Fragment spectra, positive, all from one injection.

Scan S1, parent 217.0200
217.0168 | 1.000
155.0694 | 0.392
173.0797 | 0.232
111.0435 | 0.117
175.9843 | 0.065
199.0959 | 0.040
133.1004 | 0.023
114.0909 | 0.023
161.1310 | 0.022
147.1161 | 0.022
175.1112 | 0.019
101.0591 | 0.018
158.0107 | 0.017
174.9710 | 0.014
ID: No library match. No formula scored well. It comes off at 1395 s.

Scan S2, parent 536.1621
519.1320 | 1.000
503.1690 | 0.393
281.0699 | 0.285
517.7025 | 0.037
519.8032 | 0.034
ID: Reads as siloxane background ion. This scan alone may not settle the call. Estimated probability 0.93. It comes off at 1433 s.

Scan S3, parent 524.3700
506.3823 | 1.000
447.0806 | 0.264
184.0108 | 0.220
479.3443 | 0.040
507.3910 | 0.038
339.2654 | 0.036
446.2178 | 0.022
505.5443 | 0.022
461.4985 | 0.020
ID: Ion formula C26H55NO7P+; adduct and structure open. This scan alone may not settle the call. Much of the strong signal is not assigned to this ion. It comes off at 1450 s.

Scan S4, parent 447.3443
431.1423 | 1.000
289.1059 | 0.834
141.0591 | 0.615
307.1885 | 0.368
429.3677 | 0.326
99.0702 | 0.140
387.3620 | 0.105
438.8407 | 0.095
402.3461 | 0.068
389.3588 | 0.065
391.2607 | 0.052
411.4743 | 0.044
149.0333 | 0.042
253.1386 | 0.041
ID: Tentative composition C28H47O4+. Much of the strong signal is not assigned to this ion. It comes off at 1381 s.

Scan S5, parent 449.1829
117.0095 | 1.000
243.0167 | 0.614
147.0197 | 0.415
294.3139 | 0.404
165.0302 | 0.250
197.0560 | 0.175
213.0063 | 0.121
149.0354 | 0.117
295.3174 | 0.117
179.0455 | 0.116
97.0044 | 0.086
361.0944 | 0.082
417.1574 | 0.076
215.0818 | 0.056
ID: Tentative composition C20H35O7P2+. Estimated probability 0.58. It comes off at 1464 s.
Peak formulas, by exact mass: 97.0044 CH6O3P+; 147.0197 C5H8O3P+; 149.0354 C5H10O3P+; 165.0302 C5H10O4P+; 179.0455 C6H12O4P+; 213.0063 C5H11O5P2+; 215.0818 C10H16O3P+; 243.0167 C6H13O6P2+; 361.0944 C15H23O6P2+ (C5H12O lost); 417.1574 C19H31O6P2+ (CH4O lost)

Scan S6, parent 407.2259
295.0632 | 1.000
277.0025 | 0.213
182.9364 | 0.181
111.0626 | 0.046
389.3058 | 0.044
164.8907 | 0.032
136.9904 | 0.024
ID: Ion formula C20H39O4S2+; adduct and structure open. This scan alone may not settle the call. Much of the strong signal is not assigned to this ion. It comes off at 1534 s.

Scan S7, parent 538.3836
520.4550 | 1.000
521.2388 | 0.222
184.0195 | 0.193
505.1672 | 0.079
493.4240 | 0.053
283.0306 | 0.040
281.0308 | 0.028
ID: Ion formula C27H57NO7P+; adduct and structure open. This scan alone may not settle the call. Much of the strong signal is not assigned to this ion. It comes off at 1420 s.

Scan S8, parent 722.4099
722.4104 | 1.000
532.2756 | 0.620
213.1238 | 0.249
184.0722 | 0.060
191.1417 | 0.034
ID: C42H57N3NaO6+; most likely C42H57N3O6 as [M+Na]+. No structure assigned. Estimated probability 0.89. It comes off at 1525 s.
Candidates for C42H57N3O6 [M+Na]+, with the chance of each: Antioxidant TH-1790, Cc1cc(C(C)(C)C)c(O)c(C)c1Cn1c(=O)n(Cc2c(C)cc(C(C)(C)C)c(O)c2C)c(=O)n(Cc2c(C)cc(C(C)(C)C)c(O)c2C)c1=O (30%); CCc1cc(Cn2c(=O)n(Cc3cc(CC)c(O)c(C(C)(C)C)c3)c(=O)n(Cc3cc(CC)c(O)c(C(C)(C)C)c3)c2=O)cc(C(C)(C)C)c1O (4%); CC(C)c1cc(Cn2c(=O)n(Cc3cc(C(C)C)c(O)c(C(C)C)c3)c(=O)n(Cc3cc(C(C)C)c(O)c(C(C)C)c3)c2=O)cc(C(C)C)c1O (4%); other (62%)
Peak formulas, by exact mass: 184.0722 C10H11NNaO+; 191.1417 C13H19O+; 213.1238 C13H18NaO+; 532.2756 C29H39N3NaO5+; 722.4104 C42H57N3NaO6+ precursor

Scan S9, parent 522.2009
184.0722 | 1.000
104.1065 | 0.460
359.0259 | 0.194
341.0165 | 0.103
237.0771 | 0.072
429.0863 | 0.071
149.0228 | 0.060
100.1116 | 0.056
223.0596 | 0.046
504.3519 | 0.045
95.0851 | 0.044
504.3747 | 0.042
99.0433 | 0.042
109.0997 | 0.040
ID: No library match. No formula scored well. Low-mass fragments fit 104.1065 C5H14NO+, 100.1116 C6H14N+. It comes off at 1426 s.

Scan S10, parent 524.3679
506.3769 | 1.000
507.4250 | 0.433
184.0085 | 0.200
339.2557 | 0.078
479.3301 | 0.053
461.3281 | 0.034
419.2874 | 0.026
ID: Tentative composition C26H55NO7P+. This scan alone may not settle the call. Much of the strong signal is not assigned to this ion. It comes off at 1520 s.

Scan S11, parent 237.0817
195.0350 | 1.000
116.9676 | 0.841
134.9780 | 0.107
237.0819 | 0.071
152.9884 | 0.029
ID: Probably not a sample metabolite as such: calcium adduct ion, CaC8H21O3S+. Estimated probability 0.93. It comes off at 1478 s.

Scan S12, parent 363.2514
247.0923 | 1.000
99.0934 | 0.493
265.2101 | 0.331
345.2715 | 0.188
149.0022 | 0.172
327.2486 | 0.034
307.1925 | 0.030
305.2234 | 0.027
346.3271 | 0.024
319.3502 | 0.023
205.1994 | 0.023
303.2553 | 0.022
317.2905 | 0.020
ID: Ion formula C22H35O4+; adduct and structure open. This scan alone may not settle the call. Much of the strong signal is not assigned to this ion. It comes off at 1368 s.

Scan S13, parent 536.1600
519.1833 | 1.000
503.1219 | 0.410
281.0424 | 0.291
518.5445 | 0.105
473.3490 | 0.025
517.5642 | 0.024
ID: Reads as siloxane background ion. This scan alone may not settle the call. Estimated probability 0.93. It comes off at 1370 s.

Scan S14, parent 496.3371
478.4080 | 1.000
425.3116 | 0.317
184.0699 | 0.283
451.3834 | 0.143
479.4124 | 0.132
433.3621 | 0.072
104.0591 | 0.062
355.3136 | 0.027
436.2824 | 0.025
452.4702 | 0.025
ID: Tentative composition C24H51NO7P+. Much of the strong signal is not assigned to this ion. It comes off at 1388 s.

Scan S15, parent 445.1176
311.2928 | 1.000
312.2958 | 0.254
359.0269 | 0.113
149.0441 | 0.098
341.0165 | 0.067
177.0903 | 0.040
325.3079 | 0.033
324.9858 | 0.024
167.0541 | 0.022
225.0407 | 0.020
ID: Reads as siloxane background ion. Estimated probability 0.95. It comes off at 1500 s.

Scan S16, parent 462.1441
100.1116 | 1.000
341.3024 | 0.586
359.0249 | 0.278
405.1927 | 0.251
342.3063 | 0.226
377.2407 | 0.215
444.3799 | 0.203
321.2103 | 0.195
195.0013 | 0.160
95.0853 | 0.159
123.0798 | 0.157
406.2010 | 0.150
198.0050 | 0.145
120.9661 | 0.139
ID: Reads as siloxane background ion. This scan alone may not settle the call. Estimated probability 0.93. It comes off at 1371 s.

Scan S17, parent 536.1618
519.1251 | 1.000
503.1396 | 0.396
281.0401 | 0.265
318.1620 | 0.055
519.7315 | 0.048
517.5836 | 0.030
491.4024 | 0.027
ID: Reads as siloxane background ion. This scan alone may not settle the call. Estimated probability 0.93. It comes off at 1496 s.

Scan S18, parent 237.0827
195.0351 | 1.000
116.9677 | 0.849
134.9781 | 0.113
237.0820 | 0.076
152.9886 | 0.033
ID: Probably not a sample metabolite as such: calcium adduct ion, CaC8H21O3S+. Estimated probability 0.93. It comes off at 1410 s.

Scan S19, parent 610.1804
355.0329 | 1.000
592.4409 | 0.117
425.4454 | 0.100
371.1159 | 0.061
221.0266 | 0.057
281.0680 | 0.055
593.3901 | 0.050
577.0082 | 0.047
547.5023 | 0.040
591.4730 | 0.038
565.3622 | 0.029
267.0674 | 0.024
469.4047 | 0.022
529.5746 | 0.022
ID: Reads as siloxane background ion. This scan alone may not settle the call. Estimated probability 0.93. It comes off at 1391 s.

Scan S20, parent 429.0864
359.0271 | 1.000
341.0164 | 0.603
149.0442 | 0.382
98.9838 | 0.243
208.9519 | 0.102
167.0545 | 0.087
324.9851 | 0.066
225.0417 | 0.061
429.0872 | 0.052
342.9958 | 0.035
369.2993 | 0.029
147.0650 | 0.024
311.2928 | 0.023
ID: Reads as siloxane background ion. Estimated probability 0.95. It comes off at 1528 s.

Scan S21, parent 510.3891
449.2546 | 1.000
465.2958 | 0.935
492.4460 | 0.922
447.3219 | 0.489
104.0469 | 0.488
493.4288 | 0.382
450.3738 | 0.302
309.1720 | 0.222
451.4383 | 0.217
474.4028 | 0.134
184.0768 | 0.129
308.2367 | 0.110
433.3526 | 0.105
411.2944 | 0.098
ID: Tentative composition C26H57NO6P+. Much of the strong signal is not assigned to this ion. It comes off at 1438 s.

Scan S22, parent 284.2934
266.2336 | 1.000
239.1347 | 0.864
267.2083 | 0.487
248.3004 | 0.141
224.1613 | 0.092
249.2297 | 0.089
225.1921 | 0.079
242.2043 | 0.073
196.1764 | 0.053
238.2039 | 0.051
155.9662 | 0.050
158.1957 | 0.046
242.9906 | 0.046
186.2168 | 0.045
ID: Tentative composition C18H38NO+. Much of the strong signal is not assigned to this ion. It comes off at 1436 s.

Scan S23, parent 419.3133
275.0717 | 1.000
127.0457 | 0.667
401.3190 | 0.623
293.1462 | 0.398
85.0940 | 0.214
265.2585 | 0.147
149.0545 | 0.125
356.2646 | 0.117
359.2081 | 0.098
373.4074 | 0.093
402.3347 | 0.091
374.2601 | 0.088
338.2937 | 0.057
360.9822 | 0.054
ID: Tentative composition C26H43O4+. This scan alone may not settle the call. Much of the strong signal is not assigned to this ion. It comes off at 1502 s.

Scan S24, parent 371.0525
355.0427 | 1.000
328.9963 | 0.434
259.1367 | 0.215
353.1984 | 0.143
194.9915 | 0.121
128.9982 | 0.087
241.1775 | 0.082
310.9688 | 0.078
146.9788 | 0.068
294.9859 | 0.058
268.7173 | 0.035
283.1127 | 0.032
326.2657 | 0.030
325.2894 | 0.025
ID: Reads as metal adduct ion. This scan alone may not settle the call. Estimated probability 0.76. It comes off at 1484 s.

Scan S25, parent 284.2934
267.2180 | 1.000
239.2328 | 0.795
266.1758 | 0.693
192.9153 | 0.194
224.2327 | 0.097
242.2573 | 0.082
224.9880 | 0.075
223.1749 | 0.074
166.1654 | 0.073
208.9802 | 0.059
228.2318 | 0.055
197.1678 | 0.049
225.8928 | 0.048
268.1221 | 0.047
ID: Tentative composition C18H38NO+. Much of the strong signal is not assigned to this ion. It comes off at 1506 s.

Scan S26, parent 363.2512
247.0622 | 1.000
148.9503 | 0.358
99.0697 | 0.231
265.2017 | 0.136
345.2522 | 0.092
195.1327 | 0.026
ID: Ion formula C22H35O4+; adduct and structure open. This scan alone may not settle the call. Much of the strong signal is not assigned to this ion. It comes off at 1431 s.

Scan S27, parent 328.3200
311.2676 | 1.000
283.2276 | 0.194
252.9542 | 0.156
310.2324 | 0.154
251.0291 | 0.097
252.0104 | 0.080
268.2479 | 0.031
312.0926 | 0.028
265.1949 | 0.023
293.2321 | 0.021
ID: Ion formula C20H42NO2+; adduct and structure open. This scan alone may not settle the call. Much of the strong signal is not assigned to this ion. It comes off at 1488 s.

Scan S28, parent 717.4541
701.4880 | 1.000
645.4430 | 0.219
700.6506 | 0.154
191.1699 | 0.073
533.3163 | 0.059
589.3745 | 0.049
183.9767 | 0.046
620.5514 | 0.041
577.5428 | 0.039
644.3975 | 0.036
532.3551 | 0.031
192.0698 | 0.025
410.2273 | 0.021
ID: Tentative composition C42H61N4O6+. This scan alone may not settle the call. Much of the strong signal is not assigned to this ion. It comes off at 1518 s.

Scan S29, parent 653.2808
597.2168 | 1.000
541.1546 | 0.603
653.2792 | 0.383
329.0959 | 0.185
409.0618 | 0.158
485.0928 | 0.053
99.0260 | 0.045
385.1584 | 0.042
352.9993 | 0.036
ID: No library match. Formula candidates: C29H49O14S+, score 0.23. It comes off at 1443 s.

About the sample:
Species: Mus musculus
Instrument: LTQ Orbitrap Velos
Preparation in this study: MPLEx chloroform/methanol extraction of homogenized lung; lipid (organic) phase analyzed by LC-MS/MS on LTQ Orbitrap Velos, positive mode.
Run details: material: lung; method: lipidomics LC-MS/MS positive mode, LTQ Orbitrap Velos; time: 4 days
Study: Mouse lung lipidome response to a wild type infectious clone of H7N9 Influenza virus and mutants
Keywords: omics, lipidomics, H7N9
